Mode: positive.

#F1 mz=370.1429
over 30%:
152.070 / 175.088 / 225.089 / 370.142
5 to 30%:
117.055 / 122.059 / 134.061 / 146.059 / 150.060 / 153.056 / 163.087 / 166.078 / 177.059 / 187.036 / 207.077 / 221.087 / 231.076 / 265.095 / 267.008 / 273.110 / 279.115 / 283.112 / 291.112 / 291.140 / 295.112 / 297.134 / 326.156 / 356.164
Precursor loses CO2 to 326.156, C2H5NO2 to 295.112. Low-mass fragments fit 153.056 C8H9O3+, 117.055 C5H9O3+. tR 34 s.

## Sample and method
Sample origin: Homo sapiens
MS platform: maXis
Preparation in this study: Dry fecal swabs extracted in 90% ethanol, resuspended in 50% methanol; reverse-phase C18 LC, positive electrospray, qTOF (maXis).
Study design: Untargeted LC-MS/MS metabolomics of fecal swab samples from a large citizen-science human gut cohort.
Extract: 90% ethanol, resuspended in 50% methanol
Material: feces
Clinical group: healthy
Data set: AmericanGut3K dataset
Accession: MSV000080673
